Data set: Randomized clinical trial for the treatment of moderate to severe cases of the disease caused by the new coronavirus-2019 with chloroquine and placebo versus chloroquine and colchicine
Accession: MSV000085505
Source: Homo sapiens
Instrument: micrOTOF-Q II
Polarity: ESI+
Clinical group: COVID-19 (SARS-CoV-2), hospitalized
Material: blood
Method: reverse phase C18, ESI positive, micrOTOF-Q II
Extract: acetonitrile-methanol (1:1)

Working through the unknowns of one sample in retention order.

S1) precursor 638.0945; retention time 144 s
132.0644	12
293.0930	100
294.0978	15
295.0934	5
Fragments with one fitting formula: 132.0644 C5H10NO3+. Formula candidates: C26H24NO18+, score 0.19.

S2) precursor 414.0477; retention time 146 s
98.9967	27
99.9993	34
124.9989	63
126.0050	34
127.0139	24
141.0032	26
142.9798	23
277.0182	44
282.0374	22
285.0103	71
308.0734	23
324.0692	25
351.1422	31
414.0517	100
Unknown.

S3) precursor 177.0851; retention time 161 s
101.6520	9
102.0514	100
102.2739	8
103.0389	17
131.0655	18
Ion formula probably C6H13N2O4+. A better scan would help confirm this. Much of the strong signal is not assigned to this ion.

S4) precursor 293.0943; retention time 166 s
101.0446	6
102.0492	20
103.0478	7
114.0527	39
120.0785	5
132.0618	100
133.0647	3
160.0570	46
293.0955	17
Ion formula probably C10H17N2O8+. A better scan would help confirm this.

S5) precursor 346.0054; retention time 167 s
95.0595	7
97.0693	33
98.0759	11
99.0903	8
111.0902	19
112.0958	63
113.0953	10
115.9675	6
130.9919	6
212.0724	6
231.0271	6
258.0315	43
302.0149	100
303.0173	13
Precursor loses CO2 to 302.0149. Fragments with one fitting formula: 99.0903 C5H11N2+.

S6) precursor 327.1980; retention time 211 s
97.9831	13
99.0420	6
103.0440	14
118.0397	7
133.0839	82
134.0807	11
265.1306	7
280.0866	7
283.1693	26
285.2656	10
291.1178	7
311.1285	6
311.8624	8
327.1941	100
Fragments with one fitting formula: 134.0807 C5H12NO3+. Formula candidates: C18H31O3S+, score 0.34.

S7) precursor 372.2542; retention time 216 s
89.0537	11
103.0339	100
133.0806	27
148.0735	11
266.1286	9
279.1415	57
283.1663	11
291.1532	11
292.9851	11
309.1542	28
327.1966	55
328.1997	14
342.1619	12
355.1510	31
Precursor loses C2H7N to 327.1966.

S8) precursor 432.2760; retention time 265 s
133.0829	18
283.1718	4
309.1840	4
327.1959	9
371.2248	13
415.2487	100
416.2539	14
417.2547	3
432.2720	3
[M+NH4]+ of C18H38O10; best candidate, uncertain: Nonaethylene glycol, OCCOCCOCCOCCOCCOCCOCCOCCOCCO. A better scan would help confirm this.
Peaks: 415.2487: C18H39O10+ | 371.2248: C16H35O9+ | 283.1718: C12H27O7+
Ranked candidates for C18H38O10 [M+NH4]+: Nonaethylene glycol, OCCOCCOCCOCCOCCOCCOCCOCCOCCO: 0.61 | none of these: 0.39
